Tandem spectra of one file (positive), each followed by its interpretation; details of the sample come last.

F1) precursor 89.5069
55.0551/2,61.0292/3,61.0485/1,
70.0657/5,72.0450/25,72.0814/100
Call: No formula scored well. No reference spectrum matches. The spectrum may be mixed. Eluted at 505 s. CE 30.

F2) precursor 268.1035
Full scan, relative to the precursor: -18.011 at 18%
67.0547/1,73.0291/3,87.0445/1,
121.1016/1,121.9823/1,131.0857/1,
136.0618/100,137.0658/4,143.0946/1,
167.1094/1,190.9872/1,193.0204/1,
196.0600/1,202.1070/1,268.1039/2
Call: Ion C10H14N5O4+, likely [M+H]+ of C10H13N5O4; structure open. Class: Purine nucleosides. Eluted at 505 s. CE 30.
Candidates for C10H13N5O4 [M+H]+, with the chance of each: Adenosine, Nc1ncnc2c1ncn2C1OC(CO)C(O)C1O 30% | 2-(6-aminopurin-9-yl)oxane-3,4,5-triol, Nc1ncnc2c1ncn2C1OCC(O)C(O)C1O 5% | 2-(6-aminopurin-7-yl)oxane-3,4,5-triol, Nc1ncnc2ncn(C3OCC(O)C(O)C3O)c12 3% | not listed 62%
Peak assignments: 268.1039 = C10H14N5O4+ precursor | 136.0618 = C5H6N5+ (loss of C5H8O4)

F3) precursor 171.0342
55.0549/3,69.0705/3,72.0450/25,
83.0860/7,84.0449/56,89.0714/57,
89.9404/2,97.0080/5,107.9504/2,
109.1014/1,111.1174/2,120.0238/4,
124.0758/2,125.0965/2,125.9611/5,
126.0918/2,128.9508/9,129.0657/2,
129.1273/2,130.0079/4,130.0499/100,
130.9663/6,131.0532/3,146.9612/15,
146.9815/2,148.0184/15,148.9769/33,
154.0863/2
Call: Fragments with one fitting formula: 84.0449 C4H6NO+. Often a marker: 84.0449 (glutamate or glutamine fragment); isomers are possible. No formula scored well. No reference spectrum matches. The spectrum may be mixed. Eluted at 505 s. CE 30.

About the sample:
Organism: Mus musculus
Instrument: Thermo Q Exactive Orbitrap
Sample: material: kidney; treatment: unilateral ischemia-reperfusion (UIR); time: day 21 after surgery; strain: C57BL/6; method: positive mode
Study: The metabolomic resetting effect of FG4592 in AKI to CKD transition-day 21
